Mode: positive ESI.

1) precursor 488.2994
57.0704:69[C4H9+] 60.0449:128 71.0859:51[C5H11+] 81.0701:71[C6H9+] 95.0857:86[C7H11+]
109.1013:54[C8H13+] 155.0106:110[C3H8O5P+] 177.0872:111 228.0983:46 299.2585:1000[C18H35O3+]
300.2618:201 435.2509:54[C21H40O7P+]
ID: Likely the lipid LPG 15:0 (C21H43O9P, [M+NH4]+). tR 4.9 min.

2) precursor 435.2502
57.0341:183[C3H5O+] 57.0705:294[C4H9+] 67.0547:163[C5H7+] 69.0703:205[C5H9+] 71.0859:160[C5H11+]
81.0702:340[C6H9+] 83.0858:176[C6H11+] 95.0857:349[C7H11+] 98.9843:422[H4O4P+] 109.1014:182[C8H13+]
123.1170:154[C9H15+] 137.0000:842[C3H6O4P+] 151.0756:1000[C9H11O2+] 155.0106:893[C3H8O5P+] 191.1069:508[C12H15O2+]
205.1225:230[C13H17O2+] 299.2585:535[C18H35O3+] 435.2510:291[C21H40O7P+ (precursor)]
ID: A weak lead: LPG 15:0, C21H43O9P, [M+H-2H2O]+. tR 4.9 min.

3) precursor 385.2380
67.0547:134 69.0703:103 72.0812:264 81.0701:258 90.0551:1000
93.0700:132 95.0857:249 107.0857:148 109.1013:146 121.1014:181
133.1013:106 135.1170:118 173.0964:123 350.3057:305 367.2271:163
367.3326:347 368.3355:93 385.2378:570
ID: Best ion formula, uncertain: C24H33O4+. tR 4.1 min.

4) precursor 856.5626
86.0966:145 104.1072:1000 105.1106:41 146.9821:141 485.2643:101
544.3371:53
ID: Low-mass fragments fit 104.1072 C5H14NO+, 86.0966 C5H12N+. Often a marker: 104.1072 (choline); isomers are possible. tR 5.2 min.

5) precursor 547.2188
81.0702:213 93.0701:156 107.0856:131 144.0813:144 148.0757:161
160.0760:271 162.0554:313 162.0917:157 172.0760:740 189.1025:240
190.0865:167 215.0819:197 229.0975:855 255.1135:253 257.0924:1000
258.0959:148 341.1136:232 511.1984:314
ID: Mass differences fit 2 H2O to 511.1984. Low-mass fragments fit 144.0813 C10H10N+, 107.0856 C8H11+, 93.0701 C7H9+, 81.0702 C6H9+. Ranked ion formulas (unconfirmed): C29H31N4O7+ 0.30. tR 4.5 min.

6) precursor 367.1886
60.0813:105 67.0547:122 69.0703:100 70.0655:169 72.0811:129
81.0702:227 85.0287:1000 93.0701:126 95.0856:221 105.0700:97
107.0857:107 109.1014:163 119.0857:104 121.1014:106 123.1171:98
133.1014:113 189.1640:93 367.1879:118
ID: Low-mass fragments fit 123.1171 C9H15+, 119.0857 C9H11+, 109.1014 C8H13+, 107.0857 C8H11+, 105.0700 C8H9+, 95.0856 C7H11+, 93.0701 C7H9+, 85.0287 C4H5O2+, 81.0702 C6H9+, 72.0811 C4H10N+, 70.0655 C4H8N+, 69.0703 C5H9+, 67.0547 C5H7+, 60.0813 C3H10N+. Often a marker: 85.0287 (the acylcarnitine marker), 70.0655 (proline immonium); isomers are possible. tR 4.4 min.

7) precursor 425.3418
60.0813:64 69.0703:61[C5H9+] 81.0701:92[C6H9+] 85.0286:467[C4H5O2+] 95.0856:87[C7H11+]
109.1014:122[C8H13+] 122.0272:79 123.1170:77[C9H15+] 135.1170:65 149.0964:1000[C10H13O+]
150.0997:102 151.0756:67[C9H11O2+] 175.1120:199[C12H15O+] 189.1276:826[C13H17O+] 190.1309:100
201.1275:58[C14H17O+] 203.1434:144[C14H19O+] 425.3442:92[C29H45O2+ (precursor)]
ID: [M+H]+ of C29H44O2; a weak lead is alpha-Tocotrienol, CC(C)=CCCC(C)=CCCC(C)=CCCC1(C)CCc2c(C)c(O)c(C)c(C)c2O1 or something close to it. Class: Prenol lipids. tR 5.2 min.
Candidates for C29H44O2 [M+H]+, with the chance of each: alpha-Tocotrienol, CC(C)=CCCC(C)=CCCC(C)=CCCC1(C)CCc2c(C)c(O)c(C)c(C)c2O1 (0.28); CC(=CCCC(C)=CCCC(C)=CCCC1(C)CCc2c(C)cc(C)c(C)c2O1)CO (in silico) (0.10); none of these (0.62)

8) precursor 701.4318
59.0497:408[C3H7O+] 86.0966:1000[C5H12N+] 87.0443:152[C4H7O2+] 89.0598:504[C4H9O2+] 101.0598:72[C5H9O2+]
112.0759:114[C6H10NO+] 130.0867:71[C6H12NO2+] 133.0861:222 186.1491:254[C10H20NO2+] 196.1335:682[C11H18NO2+]
197.1367:159 214.1441:699[C11H20NO3+] 258.1341:125[C12H20NO5+] 265.8163:83 338.8400:71
413.0825:72 448.3501:77 590.3565:77
ID: C34H61N4O11+; most likely C34H57N3O11 as [M+NH4]+. No structure assigned. A better scan would help confirm this. tR 5.2 min.

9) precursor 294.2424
67.0547:629[C5H7+] 69.0703:330[C5H9+] 70.0656:376[C4H8N+] 71.0860:380[C5H11+] 79.0545:294[C6H7+]
81.0702:725[C6H9+] 83.0857:343[C6H11+] 93.0701:455[C7H9+] 95.0856:747[C7H11+] 97.1013:303[C7H13+]
107.0857:482[C8H11+] 109.1013:398[C8H13+] 119.0858:290[C9H11+] 121.1014:325 133.1015:285
135.1170:370 151.1121:463[C10H15O+] 277.2168:1000[C18H29O2+]
ID: A weak lead: FA 18:3;O amide, C18H31NO2, [M+H]+. tR 4.9 min.

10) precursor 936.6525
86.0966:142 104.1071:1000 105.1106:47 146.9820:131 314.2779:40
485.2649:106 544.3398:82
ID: Low-mass fragments fit 104.1071 C5H14NO+, 86.0966 C5H12N+. Often a marker: 104.1071 (choline); isomers are possible. tR 5.2 min.

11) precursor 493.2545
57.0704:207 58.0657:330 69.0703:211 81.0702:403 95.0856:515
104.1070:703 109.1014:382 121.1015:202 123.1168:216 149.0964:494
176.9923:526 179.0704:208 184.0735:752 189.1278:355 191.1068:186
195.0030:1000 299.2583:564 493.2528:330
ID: Low-mass fragments fit 149.0964 C10H13O+, 123.1168 C9H15+, 109.1014 C8H13+, 104.1070 C5H14NO+, 95.0856 C7H11+, 81.0702 C6H9+, 69.0703 C5H9+, 58.0657 C3H8N+, 57.0704 C4H9+. Often a marker: 104.1070 (choline); isomers are possible. tR 5.0 min.

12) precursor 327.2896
57.0340:88[C3H5O+] 57.0705:312[C4H9+] 67.0547:167[C5H7+] 69.0703:139[C5H9+] 71.0860:275[C5H11+]
81.0702:265[C6H9+] 83.0858:147[C6H11+] 85.1014:137[C6H13+] 93.0700:81[C7H9+] 95.0857:304[C7H11+]
97.1013:109[C7H13+] 109.1014:189[C8H13+] 121.1014:88 123.1171:88[C9H15+] 135.1169:82
277.2166:258 278.2202:103 327.2898:1000[C20H39O3+ (precursor)]
ID: A weak lead: MG 17:0, C20H40O4, [M+H-H2O]+. tR 5.5 min.

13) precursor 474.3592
70.0655:1000 72.0812:230 81.0701:172[C6H9+] 93.0700:106[C7H9+] 95.0857:173[C7H11+]
107.0857:141[C8H11+] 109.1014:155[C8H13+] 118.0864:278 121.1014:120 149.0964:168[C10H13O+]
151.0756:451[C9H11O2+] 152.0321:162 165.0912:739[C10H13O2+] 166.0944:91 189.1276:116[C13H17O+]
191.1069:209[C12H15O2+] 205.1225:348[C13H17O2+] 457.3435:101
ID: Best ion formula, uncertain: C29H48NO4+. A better scan would help confirm this. tR 5.5 min.

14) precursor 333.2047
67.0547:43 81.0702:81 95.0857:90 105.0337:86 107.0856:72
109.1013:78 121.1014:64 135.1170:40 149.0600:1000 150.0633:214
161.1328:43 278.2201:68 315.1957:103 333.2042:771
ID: Low-mass fragments fit 109.1013 C8H13+, 107.0856 C8H11+, 95.0857 C7H11+, 81.0702 C6H9+. tR 4.2 min.

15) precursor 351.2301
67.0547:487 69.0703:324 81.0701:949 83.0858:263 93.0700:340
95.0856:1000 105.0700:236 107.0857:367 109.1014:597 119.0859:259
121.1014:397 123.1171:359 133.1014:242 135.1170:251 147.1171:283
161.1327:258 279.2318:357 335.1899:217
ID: Low-mass fragments fit 161.1327 C12H17+, 147.1171 C11H15+, 123.1171 C9H15+, 119.0859 C9H11+, 109.1014 C8H13+, 107.0857 C8H11+, 105.0700 C8H9+, 95.0856 C7H11+, 93.0700 C7H9+, 83.0858 C6H11+, 81.0701 C6H9+, 69.0703 C5H9+, 67.0547 C5H7+. Ranked ion formulas (unconfirmed): C17H36O5P+ 0.10. tR 4.4 min.

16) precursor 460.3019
60.0449:1000[C2H6NO+] 69.0703:54[C5H9+] 81.0701:66[C6H9+] 90.0551:88[C3H8NO2+] 93.0701:45[C7H9+]
95.0856:79[C7H11+] 109.1014:94[C8H13+] 121.1015:47 123.1170:62[C9H15+] 131.0817:61[C5H11N2O2+]
149.0965:99[C10H13O+] 159.0766:127[C6H11N2O3+] 166.0866:104[C9H12NO2+] 177.0872:852[C6H13N2O4+] 178.0908:58
182.0926:97[C8H12N3O2+] 228.0982:436[C9H14N3O4+] 424.2815:79[C22H38N3O5+]
ID: Best ion formula, uncertain: C22H42N3O7+. tR 4.5 min.

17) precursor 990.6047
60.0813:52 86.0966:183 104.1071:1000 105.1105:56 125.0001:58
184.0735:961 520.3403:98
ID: Low-mass fragments fit 104.1071 C5H14NO+, 86.0966 C5H12N+, 60.0813 C3H10N+. Often a marker: 104.1071 (choline); isomers are possible. tR 4.9 min.

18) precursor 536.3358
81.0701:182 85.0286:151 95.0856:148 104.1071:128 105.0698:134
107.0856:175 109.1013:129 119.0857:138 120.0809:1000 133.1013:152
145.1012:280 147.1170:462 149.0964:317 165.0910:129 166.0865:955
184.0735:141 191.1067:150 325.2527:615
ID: Ranked ion formulas (unconfirmed): C26H51NO8P+ 0.79. The first would be C26H50NO8P as [M+H]+. Under C26H51NO8P+: fragments: 325.2527 C23H33O+, 191.1067 C12H15O2+, 184.0735 C5H15NO4P+, 166.0865 C9H12NO2+, 165.0910 C10H13O2+, 149.0964 C10H13O+, 147.1170 C11H15+, 145.1012 C11H13+, 120.0809 C8H10N+, 119.0857 C9H11+, 109.1013 C8H13+, 107.0856 C8H11+, 105.0698 C8H9+, 104.1071 C5H14NO+, 95.0856 C7H11+, 85.0286 C4H5O2+, 81.0701 C6H9+. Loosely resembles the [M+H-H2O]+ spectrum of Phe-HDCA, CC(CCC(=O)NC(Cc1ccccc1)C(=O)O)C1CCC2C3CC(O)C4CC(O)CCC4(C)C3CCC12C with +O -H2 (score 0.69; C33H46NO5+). tR 4.8 min.

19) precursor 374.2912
67.0546:336[C5H7+] 81.0702:785[C6H9+] 93.0700:474[C7H9+] 95.0857:695[C7H11+] 107.0857:614[C8H11+]
109.1014:587[C8H13+] 119.0857:390[C9H11+] 121.1013:583 133.1013:455 135.1170:461
145.1016:313[C11H13+] 147.1171:464[C11H15+] 159.1171:440[C12H15+] 161.1327:460[C12H17+] 191.1068:644[C12H15O2+]
309.2581:314 355.2637:358 357.2430:1000
ID: Best ion formula, uncertain: C20H40NO5+. tR 4.4 min.

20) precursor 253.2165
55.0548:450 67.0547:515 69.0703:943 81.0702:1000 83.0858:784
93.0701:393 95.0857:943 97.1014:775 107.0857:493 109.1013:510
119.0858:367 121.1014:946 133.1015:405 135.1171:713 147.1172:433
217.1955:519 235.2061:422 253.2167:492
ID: Mass differences fit H2O to 235.2061, 2 H2O to 217.1955. Low-mass fragments fit 109.1013 C8H13+, 107.0857 C8H11+, 97.1014 C7H13+, 95.0857 C7H11+, 93.0701 C7H9+, 83.0858 C6H11+, 81.0702 C6H9+, 69.0703 C5H9+, 67.0547 C5H7+. tR 3.8 min.

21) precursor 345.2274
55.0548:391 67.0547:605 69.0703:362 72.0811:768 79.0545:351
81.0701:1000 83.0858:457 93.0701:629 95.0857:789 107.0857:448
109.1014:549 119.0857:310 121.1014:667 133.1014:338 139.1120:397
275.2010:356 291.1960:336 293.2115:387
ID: Mass differences fit 3 H2O to 291.1960. Low-mass fragments fit 139.1120 C9H15O+, 119.0857 C9H11+, 109.1014 C8H13+, 107.0857 C8H11+, 95.0857 C7H11+, 93.0701 C7H9+, 83.0858 C6H11+, 81.0701 C6H9+, 79.0545 C6H7+, 72.0811 C4H10N+, 69.0703 C5H9+, 67.0547 C5H7+. tR 3.8 min.

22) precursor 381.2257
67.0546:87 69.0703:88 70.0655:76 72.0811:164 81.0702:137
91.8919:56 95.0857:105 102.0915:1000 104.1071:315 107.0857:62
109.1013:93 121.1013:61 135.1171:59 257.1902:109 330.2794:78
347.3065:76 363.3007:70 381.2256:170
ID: Ion formula C19H34NaO6+; adduct and structure open. This ion alone may not settle the call. Much of the strong signal is not assigned to this ion. tR 4.4 min.

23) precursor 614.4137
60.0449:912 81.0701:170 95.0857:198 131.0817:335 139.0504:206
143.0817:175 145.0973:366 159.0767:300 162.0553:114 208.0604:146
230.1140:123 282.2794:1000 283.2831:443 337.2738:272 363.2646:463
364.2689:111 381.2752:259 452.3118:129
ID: Low-mass fragments fit 159.0767 C6H11N2O3+, 145.0973 C6H13N2O2+, 143.0817 C6H11N2O2+, 139.0504 C6H7N2O2+, 131.0817 C5H11N2O2+, 95.0857 C7H11+, 81.0701 C6H9+, 60.0449 C2H6NO+. Ranked ion formulas (unconfirmed): C30H56N5O8+ 0.19. tR 4.7 min.

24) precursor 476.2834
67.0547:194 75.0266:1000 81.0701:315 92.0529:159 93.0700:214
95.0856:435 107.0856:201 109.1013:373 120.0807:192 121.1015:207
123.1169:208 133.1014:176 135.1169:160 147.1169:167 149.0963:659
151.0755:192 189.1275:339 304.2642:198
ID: Ranked ion formulas (unconfirmed): C27H42NO4S+ 0.88. The first would be C27H41NO4S as [M+H]+. Under C27H42NO4S+: assigned ions: 304.2642 C20H34NO+, 189.1275 C13H17O+, 151.0755 C9H11O2+, 149.0963 C10H13O+, 147.1169 C11H15+, 123.1169 C9H15+, 120.0807 C8H10N+, 109.1013 C8H13+, 107.0856 C8H11+, 95.0856 C7H11+, 93.0700 C7H9+, 92.0529 C3H10NS+, 81.0701 C6H9+, 75.0266 C3H7S+, 67.0547 C5H7+. tR 4.0 min.

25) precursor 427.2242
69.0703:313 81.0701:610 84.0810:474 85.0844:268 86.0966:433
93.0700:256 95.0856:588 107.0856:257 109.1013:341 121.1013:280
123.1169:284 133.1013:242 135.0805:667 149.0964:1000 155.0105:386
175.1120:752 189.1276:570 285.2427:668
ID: Low-mass fragments fit 149.0964 C10H13O+, 135.0805 C9H11O+, 123.1169 C9H15+, 109.1013 C8H13+, 107.0856 C8H11+, 95.0856 C7H11+, 93.0700 C7H9+, 86.0966 C5H12N+, 84.0810 C5H10N+, 81.0701 C6H9+, 69.0703 C5H9+. Often a marker: 86.0966 (leucine or isoleucine immonium), 84.0810 (lysine or pipecolate immonium); isomers are possible. Ranked ion formulas (unconfirmed): C19H36N2NaO5S+ 0.11. tR 4.6 min.

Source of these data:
Organism: Mus musculus
Instrument: Q Exactive
Run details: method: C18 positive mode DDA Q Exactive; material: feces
Dataset: Maternal Infant Mouse Antibiotics
Tags: antibiotics, milk
